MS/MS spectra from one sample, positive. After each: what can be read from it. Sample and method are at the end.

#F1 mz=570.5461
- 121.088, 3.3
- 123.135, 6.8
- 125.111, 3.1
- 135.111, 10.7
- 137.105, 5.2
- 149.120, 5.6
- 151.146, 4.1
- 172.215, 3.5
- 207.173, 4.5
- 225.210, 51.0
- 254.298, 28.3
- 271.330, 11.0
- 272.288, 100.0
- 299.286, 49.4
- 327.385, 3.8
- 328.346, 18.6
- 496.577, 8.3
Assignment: Tentative composition C35H72NO4+. This scan alone may not settle the call. Retention time: 22.7 min.

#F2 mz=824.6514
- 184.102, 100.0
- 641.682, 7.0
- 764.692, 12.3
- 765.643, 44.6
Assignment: Composition C48H91NO7P+; not identified further. Likely class: Glycerophospholipids. This scan alone may not settle the call. Confidence 0.91. Retention time: 22.7 min.

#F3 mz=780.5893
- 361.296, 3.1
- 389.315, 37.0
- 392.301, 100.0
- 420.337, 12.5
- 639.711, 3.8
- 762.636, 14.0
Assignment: Tentative composition C45H83NO7P+. Retention time: 22.9 min.

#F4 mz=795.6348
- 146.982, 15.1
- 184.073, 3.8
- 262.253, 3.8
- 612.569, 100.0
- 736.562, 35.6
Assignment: C44H89N2NaO6P+; most likely C44H89N2O6P as [M+Na]+. No structure assigned. Likely class: Sphingolipids. Confidence 0.76. Retention time: 22.9 min.
Peak formulas, by exact mass: m/z 146.982 C2H5NaO4P+; m/z 612.569 C39H75NNaO2+; m/z 736.562 C41H80NNaO6P+ loss of C3H9N

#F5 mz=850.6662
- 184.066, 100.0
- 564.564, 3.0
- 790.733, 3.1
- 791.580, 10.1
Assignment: Tentatively the lipid PC 42:3 (C50H94NO8P, [M+H-H2O]+). Confidence 0.56. Retention time: 23.1 min.

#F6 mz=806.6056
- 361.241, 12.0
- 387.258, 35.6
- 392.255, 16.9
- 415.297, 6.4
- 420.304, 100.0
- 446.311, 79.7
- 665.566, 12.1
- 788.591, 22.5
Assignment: Composition C47H85NO7P+; not identified further. Likely class: Glycerophospholipids. This scan alone may not settle the call. Confidence 0.97. Retention time: 23.1 min.
Peak formulas, by exact mass: m/z 361.241 C25H31NO+•; m/z 392.255 C19H39NO5P+; m/z 415.297 C23H44O4P+

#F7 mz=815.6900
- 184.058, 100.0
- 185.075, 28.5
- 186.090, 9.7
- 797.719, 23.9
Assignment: Tentative composition C47H94N2O6P+. What was isolated is the M+2 isotope of that ion. Retention time: 23.2 min.

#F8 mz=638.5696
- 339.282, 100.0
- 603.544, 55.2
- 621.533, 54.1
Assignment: Tentative composition C39H76NO5+. Much of the strong signal is not assigned to this ion. Retention time: 23.4 min.

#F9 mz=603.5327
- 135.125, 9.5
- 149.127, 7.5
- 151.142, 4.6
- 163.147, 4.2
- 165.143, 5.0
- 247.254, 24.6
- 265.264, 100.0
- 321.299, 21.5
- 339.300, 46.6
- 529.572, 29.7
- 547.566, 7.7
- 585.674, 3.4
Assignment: Tentative composition C39H71O4+. This scan alone may not settle the call. Much of the strong signal is not assigned to this ion. Retention time: 23.4 min.

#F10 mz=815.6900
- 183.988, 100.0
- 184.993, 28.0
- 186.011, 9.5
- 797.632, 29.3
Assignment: Tentative composition C47H94N2O6P+. What was isolated is the M+2 isotope of that ion. Retention time: 23.4 min.

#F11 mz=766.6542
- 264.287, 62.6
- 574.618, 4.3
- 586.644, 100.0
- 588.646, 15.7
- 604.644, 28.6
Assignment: Composition C46H88NO7+; not identified further. This scan alone may not settle the call. Retention time: 23.5 min.

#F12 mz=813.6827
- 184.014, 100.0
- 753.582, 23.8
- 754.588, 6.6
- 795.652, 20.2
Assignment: Tentative composition C47H94N2O6P+. This scan alone may not settle the call. Retention time: 23.6 min.

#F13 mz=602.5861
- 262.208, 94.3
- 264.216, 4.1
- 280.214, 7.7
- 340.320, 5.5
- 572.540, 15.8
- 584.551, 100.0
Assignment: Likely inorganic or metal-containing ion. Confidence 0.80. Retention time: 23.7 min.

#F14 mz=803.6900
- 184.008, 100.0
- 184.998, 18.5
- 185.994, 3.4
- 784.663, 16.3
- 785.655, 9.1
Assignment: Tentative composition C46H94N2O6P+. What was isolated is the M+2 isotope of that ion. Retention time: 23.8 min.

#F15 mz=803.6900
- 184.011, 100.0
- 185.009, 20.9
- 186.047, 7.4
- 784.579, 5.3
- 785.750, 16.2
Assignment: Tentative composition C46H94N2O6P+. What was isolated is the M+2 isotope of that ion. Retention time: 23.9 min.

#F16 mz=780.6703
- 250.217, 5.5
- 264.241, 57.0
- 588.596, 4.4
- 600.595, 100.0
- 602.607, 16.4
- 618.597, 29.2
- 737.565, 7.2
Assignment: C47H90NO7+; most likely C47H91NO8 as [M+H-H2O]+. No structure assigned. Likely class: Sphingolipids. This scan alone may not settle the call. Confidence 0.92. Retention time: 24.0 min.
Peak formulas, by exact mass: m/z 250.217 C16H28NO+; m/z 600.595 C37H78NO4+; m/z 618.597 C44H76N+

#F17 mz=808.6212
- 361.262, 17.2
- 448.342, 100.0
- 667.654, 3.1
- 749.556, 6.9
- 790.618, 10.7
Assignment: Composition C47H87NO7P+; not identified further. Likely class: Glycerophospholipids. This scan alone may not settle the call. Confidence 0.97. Retention time: 24.1 min.
Peak formulas, by exact mass: m/z 361.262 C22H35NO3+•; m/z 448.342 C27H46NO4+

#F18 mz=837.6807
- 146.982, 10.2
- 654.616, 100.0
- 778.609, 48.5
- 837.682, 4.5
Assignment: Probably SM 42:1;O2, C47H95N2O6P, as [M+Na]+. Confidence 0.83. Retention time: 24.1 min.
Peak formulas, by exact mass: m/z 146.982 C2H5NaO4P+; m/z 778.609 C44H86NNaO6P+ loss of C3H9N; m/z 837.682 C47H95N2NaO6P+ (precursor)

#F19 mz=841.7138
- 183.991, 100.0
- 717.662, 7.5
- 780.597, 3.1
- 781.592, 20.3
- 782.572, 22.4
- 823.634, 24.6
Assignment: Tentative composition C49H98N2O6P+. This scan alone may not settle the call. Retention time: 24.2 min.

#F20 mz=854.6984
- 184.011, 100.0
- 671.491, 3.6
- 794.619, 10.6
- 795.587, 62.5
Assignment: Tentative composition C50H97NO7P+. This scan alone may not settle the call. Much of the strong signal is not assigned to this ion. Retention time: 24.3 min.

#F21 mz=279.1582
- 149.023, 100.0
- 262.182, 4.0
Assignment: C16H23O4+; most likely C16H22O4 as [M+H]+. No structure assigned. Likely class: Benzene and substituted derivatives. This scan alone may not settle the call. Confidence 0.89. Retention time: 24.4 min.
Candidates for C16H22O4 [M+H]+, with the chance of each: Diisobutyl phthalate, CC(C)COC(=O)c1ccccc1C(=O)OCC(C)C 27%; Dibutyl phthalate, CCCCOC(=O)c1ccccc1C(=O)OCCCC 7%; Octyl hydrogen phthalate, CCCCCCCCOC(=O)c1ccccc1C(=O)O 5%; not listed 61%
Peak formulas, by exact mass: m/z 149.023 C8H5O3+

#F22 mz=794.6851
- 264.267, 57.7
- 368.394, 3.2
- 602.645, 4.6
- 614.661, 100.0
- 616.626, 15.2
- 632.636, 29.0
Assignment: C48H92NO7+; most likely C48H93NO8 as [M+H-H2O]+. No structure assigned. Confidence 0.84. Retention time: 24.4 min.
Peak formulas, by exact mass: m/z 614.661 C43H84N+; m/z 632.636 C42H82NO2+

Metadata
Source: Homo sapiens
MS platform: LTQ Velos ETD
Method: LC-MS/MS lipidomics positive mode
Material: blood plasma
Clinical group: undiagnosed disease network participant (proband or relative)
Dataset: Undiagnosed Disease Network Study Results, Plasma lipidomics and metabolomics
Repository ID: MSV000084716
